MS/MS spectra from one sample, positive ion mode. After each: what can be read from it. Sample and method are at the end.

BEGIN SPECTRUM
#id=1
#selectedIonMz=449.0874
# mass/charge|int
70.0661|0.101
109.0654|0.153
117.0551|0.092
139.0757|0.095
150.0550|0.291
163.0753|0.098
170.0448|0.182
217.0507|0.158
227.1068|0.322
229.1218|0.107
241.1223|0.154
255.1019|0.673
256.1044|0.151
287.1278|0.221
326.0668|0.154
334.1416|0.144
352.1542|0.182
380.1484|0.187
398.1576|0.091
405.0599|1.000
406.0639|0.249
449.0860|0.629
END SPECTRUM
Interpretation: By mass alone: 117.0551 C5H9O3+, 109.0654 C7H9O+, 70.0661 C4H8N+. No confident formula. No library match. It comes off at 4.5 min.

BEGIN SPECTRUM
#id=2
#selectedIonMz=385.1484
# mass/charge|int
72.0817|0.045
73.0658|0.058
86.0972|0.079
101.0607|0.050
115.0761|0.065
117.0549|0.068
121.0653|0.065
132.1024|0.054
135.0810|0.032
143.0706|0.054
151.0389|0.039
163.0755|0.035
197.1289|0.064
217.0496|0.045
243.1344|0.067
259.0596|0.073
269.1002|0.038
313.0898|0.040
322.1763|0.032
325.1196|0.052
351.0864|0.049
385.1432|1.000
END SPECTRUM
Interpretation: By mass alone: 135.0810 C9H11O+, 132.1024 C6H14NO2+, 121.0653 C8H9O+, 117.0549 C5H9O3+, 115.0761 C6H11O2+, 101.0607 C5H9O2+, 86.0972 C5H12N+, 73.0658 C4H9O+, 72.0817 C4H10N+. No confident formula. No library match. It comes off at 4.5 min.

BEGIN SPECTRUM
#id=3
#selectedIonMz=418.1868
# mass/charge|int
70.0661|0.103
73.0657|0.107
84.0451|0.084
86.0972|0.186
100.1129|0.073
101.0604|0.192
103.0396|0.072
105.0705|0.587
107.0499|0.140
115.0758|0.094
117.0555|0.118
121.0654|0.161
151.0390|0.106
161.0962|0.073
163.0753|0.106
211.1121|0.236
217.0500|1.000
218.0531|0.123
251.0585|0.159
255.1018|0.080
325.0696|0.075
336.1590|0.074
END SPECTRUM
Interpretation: Ranked ion formulas (unconfirmed): C22H28NO7+, score 0.56. Under C22H28NO7+: assigned ions: 336.1590 C21H22NO3+, 255.1018 C16H15O3+, 217.0500 C12H9O4+, 211.1121 C15H15O+, 163.0753 C10H11O2+, 161.0962 C11H13O+, 151.0390 C8H7O3+, 121.0654 C8H9O+, 117.0555 C5H9O3+, 115.0758 C6H11O2+, 107.0499 C7H7O+, 105.0705 C8H9+, 103.0396 C4H7O3+, 101.0604 C5H9O2+, 73.0657 C4H9O+. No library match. It comes off at 4.5 min.

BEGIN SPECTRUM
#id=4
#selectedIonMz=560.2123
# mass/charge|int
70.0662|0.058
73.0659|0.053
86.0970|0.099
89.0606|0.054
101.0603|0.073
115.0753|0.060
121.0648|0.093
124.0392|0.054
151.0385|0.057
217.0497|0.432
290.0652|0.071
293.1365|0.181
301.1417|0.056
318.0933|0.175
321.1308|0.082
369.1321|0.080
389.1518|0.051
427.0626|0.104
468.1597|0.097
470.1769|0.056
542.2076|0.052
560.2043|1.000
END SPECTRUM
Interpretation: By mass alone: 101.0603 C5H9O2+, 89.0606 C4H9O2+, 86.0970 C5H12N+. No confident formula. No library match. It comes off at 4.5 min.

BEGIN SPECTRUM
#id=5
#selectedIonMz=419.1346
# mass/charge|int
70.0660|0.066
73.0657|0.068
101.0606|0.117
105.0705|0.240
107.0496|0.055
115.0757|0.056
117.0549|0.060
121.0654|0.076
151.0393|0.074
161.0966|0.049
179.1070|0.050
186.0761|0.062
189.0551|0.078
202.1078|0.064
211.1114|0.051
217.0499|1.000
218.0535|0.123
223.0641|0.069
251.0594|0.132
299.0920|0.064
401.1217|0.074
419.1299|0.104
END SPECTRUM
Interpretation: Ranked ion formulas (unconfirmed): C22H19N4O5+, score 0.55. Under C22H19N4O5+: main product ions: 299.0920 C17H15O5+, 217.0499 C12H9O4+, 189.0551 C11H9O3+, 186.0761 C8H12NO4+, 161.0966 C11H13O+, 151.0393 C8H7O3+, 121.0654 C8H9O+, 117.0549 C5H9O3+, 115.0757 C6H11O2+, 107.0496 C7H7O+, 105.0705 C8H9+, 101.0606 C5H9O2+, 73.0657 C4H9O+, 70.0660 C4H8N+. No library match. It comes off at 4.5 min.

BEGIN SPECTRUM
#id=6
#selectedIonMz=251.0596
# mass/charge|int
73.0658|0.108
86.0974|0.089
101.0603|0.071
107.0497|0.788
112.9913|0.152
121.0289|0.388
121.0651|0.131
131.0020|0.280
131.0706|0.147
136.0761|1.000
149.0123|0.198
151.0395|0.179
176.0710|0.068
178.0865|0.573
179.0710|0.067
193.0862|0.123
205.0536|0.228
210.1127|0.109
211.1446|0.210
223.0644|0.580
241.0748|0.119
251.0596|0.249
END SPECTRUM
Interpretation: Losses from the precursor: CO to 223.0644. By mass alone: 136.0761 C8H10NO+, 131.0706 C6H11O3+, 121.0651 C8H9O+, 107.0497 C7H7O+, 101.0603 C5H9O2+, 73.0658 C4H9O+. No confident formula. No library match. It comes off at 4.5 min.

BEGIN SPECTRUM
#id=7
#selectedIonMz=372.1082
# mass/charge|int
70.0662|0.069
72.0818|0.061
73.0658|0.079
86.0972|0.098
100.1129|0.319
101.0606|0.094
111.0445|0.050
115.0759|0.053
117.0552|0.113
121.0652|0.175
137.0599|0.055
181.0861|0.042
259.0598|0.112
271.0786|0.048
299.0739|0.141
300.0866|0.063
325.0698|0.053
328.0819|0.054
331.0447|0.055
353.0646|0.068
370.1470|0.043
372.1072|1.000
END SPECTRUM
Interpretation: By mass alone: 121.0652 C8H9O+, 117.0552 C5H9O3+, 115.0759 C6H11O2+, 111.0445 C6H7O2+, 101.0606 C5H9O2+, 100.1129 C6H14N+, 86.0972 C5H12N+, 73.0658 C4H9O+, 72.0818 C4H10N+. No confident formula. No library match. It comes off at 4.6 min.

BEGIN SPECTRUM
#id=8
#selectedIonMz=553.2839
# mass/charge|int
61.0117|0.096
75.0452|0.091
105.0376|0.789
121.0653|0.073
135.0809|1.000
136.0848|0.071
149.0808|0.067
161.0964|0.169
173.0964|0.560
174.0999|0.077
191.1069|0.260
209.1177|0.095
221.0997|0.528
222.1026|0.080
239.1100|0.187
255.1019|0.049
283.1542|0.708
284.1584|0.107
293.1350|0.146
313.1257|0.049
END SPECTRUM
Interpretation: By mass alone: 135.0809 C9H11O+, 121.0653 C8H9O+. No confident formula. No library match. It comes off at 4.6 min.

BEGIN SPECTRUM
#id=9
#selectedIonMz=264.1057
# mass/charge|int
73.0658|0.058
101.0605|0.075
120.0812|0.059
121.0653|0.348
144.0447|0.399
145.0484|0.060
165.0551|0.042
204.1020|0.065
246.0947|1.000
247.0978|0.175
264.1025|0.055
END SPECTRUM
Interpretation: Ranked ion formulas (unconfirmed): C14H18NO2S+, score 0.79. If right, neutral C14H17NO2S, [M+H]+. Under C14H18NO2S+: main product ions: 246.0947 C14H16NOS+, 204.1020 C12H14NO2+, 144.0447 C9H6NO+, 121.0653 C8H9O+, 120.0812 C8H10N+, 101.0605 C5H9O2+, 73.0658 C4H9O+. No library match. It comes off at 4.6 min.

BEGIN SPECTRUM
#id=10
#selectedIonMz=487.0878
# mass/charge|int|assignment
262.0684|0.140|
320.1110|0.068|
355.0449|1.000|C18H11O8+
356.0482|0.210|
357.0560|0.045|
END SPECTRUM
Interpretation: Tentative composition C23H19O12+. (p = 0.51). It comes off at 4.6 min.

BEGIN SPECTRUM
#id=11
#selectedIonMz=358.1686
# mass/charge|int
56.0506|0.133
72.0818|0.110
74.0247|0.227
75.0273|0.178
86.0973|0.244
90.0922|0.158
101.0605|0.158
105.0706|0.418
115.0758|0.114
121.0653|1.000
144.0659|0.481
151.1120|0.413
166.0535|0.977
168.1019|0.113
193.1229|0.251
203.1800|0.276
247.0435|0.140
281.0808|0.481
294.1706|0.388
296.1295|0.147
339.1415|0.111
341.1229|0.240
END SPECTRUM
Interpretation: By mass alone: 144.0659 C6H10NO3+, 121.0653 C8H9O+, 115.0758 C6H11O2+, 105.0706 C8H9+, 101.0605 C5H9O2+, 90.0922 C4H12NO+, 86.0973 C5H12N+. No confident formula. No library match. It comes off at 4.6 min.

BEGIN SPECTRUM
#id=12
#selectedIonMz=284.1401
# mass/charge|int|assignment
70.0662|0.078|C4H8N+
73.0658|0.054|C4H9O+
86.0972|0.060|C5H12N+
113.0600|0.054|C6H9O2+
115.0758|0.112|C6H11O2+
119.0529|0.057|
121.0653|0.187|C8H9O+
126.0917|0.083|C7H12NO+
130.0656|1.000|C9H8N+
131.0691|0.095|
132.0812|0.053|C9H10N+
153.0548|0.203|
154.0863|0.052|C8H12NO2+
168.1020|0.058|C9H14NO2+
170.0601|0.112|C11H8NO+
171.0631|0.052|
177.0549|0.145|
195.0655|0.232|
213.0763|0.134|
245.1288|0.095|C14H17N2O2+
256.0721|0.057|
284.1394|0.128|C16H18N3O2+ (precursor)
END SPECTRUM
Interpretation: [M+H]+ of C16H17N3O2; a weak lead is cyclo(L-Trp-L-Pro), O=C1NC(Cc2c[nH]c3ccccc23)C(=O)N2CCCC12 or something close to it. (p = 0.57). It comes off at 4.7 min.
Possible structures for C16H17N3O2 [M+H]+ (probability): cyclo(L-Trp-L-Pro), O=C1NC(Cc2c[nH]c3ccccc23)C(=O)N2CCCC12 57% | none of these 43%

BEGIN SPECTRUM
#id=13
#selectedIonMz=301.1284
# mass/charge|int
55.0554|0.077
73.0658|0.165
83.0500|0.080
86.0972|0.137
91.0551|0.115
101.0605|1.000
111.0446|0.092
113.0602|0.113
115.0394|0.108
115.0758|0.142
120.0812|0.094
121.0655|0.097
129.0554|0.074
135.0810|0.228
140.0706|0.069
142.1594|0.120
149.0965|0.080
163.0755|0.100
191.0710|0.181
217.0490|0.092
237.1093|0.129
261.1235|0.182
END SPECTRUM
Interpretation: By mass alone: 149.0965 C10H13O+, 135.0810 C9H11O+, 129.0554 C6H9O3+, 121.0655 C8H9O+, 120.0812 C8H10N+, 115.0758 C6H11O2+, 115.0394 C5H7O3+, 113.0602 C6H9O2+, 111.0446 C6H7O2+, 101.0605 C5H9O2+, 91.0551 C7H7+, 86.0972 C5H12N+, 83.0500 C5H7O+, 73.0658 C4H9O+. No confident formula. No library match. It comes off at 4.7 min.

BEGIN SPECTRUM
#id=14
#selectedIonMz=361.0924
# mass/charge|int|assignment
101.0605|0.103|C5H9O2+
127.0394|0.041|C6H7O3+
139.0756|0.040|C8H11O2+
151.0392|0.203|C8H7O3+
153.0182|0.046|C7H5O4+
195.0291|0.074|C9H7O5+
217.0498|1.000|C12H9O4+
218.0533|0.124|
237.0394|0.041|C11H9O6+
301.0711|0.132|C16H13O6+
343.0816|0.151|C18H15O7+
END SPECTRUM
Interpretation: Tentative composition C18H17O8+. (p = 0.65). It comes off at 4.7 min.

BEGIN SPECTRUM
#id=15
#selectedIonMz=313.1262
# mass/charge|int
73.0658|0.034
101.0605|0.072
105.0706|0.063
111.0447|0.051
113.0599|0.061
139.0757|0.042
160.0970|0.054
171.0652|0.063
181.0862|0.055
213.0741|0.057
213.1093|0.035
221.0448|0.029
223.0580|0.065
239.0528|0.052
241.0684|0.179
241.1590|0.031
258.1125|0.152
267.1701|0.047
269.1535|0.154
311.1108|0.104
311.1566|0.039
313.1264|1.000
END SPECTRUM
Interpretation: By mass alone: 111.0447 C6H7O2+, 105.0706 C8H9+, 101.0605 C5H9O2+. No confident formula. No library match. It comes off at 4.7 min.

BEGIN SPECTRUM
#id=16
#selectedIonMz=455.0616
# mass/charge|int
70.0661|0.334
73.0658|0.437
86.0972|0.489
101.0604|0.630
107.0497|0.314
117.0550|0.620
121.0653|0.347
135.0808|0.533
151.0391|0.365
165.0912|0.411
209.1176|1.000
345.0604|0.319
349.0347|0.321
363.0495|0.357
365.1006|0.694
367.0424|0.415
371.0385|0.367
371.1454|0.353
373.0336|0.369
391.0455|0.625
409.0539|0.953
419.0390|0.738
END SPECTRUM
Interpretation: Losses from the precursor: CH2O2 + H2O to 391.0455. By mass alone: 135.0808 C9H11O+, 121.0653 C8H9O+, 117.0550 C5H9O3+, 107.0497 C7H7O+, 101.0604 C5H9O2+, 86.0972 C5H12N+, 73.0658 C4H9O+, 70.0661 C4H8N+. No confident formula. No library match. It comes off at 4.8 min.

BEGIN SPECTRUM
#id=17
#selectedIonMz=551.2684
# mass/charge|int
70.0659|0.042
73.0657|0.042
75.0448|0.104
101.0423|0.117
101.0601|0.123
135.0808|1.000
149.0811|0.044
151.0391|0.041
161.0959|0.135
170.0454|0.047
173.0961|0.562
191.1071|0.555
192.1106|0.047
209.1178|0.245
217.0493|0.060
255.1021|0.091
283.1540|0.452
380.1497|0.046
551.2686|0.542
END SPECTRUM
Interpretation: By mass alone: 135.0808 C9H11O+, 101.0601 C5H9O2+, 75.0448 C3H7O2+. No confident formula. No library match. It comes off at 4.8 min.

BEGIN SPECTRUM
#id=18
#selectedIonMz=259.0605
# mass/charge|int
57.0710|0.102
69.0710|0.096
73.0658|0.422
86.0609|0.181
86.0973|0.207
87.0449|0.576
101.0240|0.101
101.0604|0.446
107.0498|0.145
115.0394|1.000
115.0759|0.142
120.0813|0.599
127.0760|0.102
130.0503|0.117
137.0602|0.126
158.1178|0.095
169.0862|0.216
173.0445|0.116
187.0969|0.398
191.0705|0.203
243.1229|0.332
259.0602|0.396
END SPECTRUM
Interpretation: By mass alone: 130.0503 C5H8NO3+, 107.0498 C7H7O+, 101.0604 C5H9O2+, 101.0240 C4H5O3+, 87.0449 C4H7O2+, 86.0609 C4H8NO+, 73.0658 C4H9O+. No confident formula. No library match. It comes off at 4.8 min.

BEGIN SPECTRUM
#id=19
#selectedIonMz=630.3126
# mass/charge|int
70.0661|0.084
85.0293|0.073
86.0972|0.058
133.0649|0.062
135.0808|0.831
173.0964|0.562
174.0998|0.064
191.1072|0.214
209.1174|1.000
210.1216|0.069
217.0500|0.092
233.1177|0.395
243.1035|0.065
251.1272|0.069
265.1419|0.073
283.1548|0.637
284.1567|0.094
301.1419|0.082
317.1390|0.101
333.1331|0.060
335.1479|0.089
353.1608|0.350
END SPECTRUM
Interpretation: By mass alone: 135.0808 C9H11O+, 86.0972 C5H12N+, 85.0293 C4H5O2+, 70.0661 C4H8N+. No confident formula. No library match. It comes off at 4.8 min.

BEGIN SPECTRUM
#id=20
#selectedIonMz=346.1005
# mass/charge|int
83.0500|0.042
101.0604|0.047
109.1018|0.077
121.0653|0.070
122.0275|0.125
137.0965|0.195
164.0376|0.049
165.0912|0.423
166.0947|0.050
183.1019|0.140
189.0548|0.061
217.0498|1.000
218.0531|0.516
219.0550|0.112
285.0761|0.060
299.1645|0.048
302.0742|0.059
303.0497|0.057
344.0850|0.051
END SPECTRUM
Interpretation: By mass alone: 137.0965 C9H13O+, 121.0653 C8H9O+, 109.1018 C8H13+. No confident formula. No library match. It comes off at 4.9 min.

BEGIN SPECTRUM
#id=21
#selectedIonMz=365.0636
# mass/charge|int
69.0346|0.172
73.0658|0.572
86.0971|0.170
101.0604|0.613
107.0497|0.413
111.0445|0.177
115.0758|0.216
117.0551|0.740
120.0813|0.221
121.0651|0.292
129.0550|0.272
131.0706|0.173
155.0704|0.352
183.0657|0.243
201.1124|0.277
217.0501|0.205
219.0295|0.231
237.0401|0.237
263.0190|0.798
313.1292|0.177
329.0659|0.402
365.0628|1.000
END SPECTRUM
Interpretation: By mass alone: 131.0706 C6H11O3+, 129.0550 C6H9O3+, 121.0651 C8H9O+, 120.0813 C8H10N+, 117.0551 C5H9O3+, 115.0758 C6H11O2+, 111.0445 C6H7O2+, 107.0497 C7H7O+, 101.0604 C5H9O2+, 86.0971 C5H12N+, 73.0658 C4H9O+. Ranked ion formulas (unconfirmed): C12H17N2O9S+, score 0.12. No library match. It comes off at 4.9 min.

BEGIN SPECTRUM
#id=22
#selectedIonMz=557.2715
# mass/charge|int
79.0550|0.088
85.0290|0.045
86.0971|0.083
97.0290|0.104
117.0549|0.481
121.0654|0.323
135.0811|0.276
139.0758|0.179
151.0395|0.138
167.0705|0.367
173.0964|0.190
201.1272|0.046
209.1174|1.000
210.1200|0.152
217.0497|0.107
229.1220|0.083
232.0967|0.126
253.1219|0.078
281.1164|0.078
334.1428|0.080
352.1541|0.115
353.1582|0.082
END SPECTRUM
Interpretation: By mass alone: 135.0811 C9H11O+, 121.0654 C8H9O+, 117.0549 C5H9O3+, 97.0290 C5H5O2+, 86.0971 C5H12N+, 79.0550 C6H7+. Ranked ion formulas (unconfirmed): C26H41N2O11+, score 0.12. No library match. It comes off at 4.9 min.

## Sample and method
Source: Fusarium fujikuroi
MS platform: Q Exactive
This injection: treatment: unconditioned medium control; material: culture extract; medium: low-nitrogen ICI medium (6 mM NH4NO3)
Title: Fusarium
Tags: Co-Culture 10% ICI 100% ICI
Accession: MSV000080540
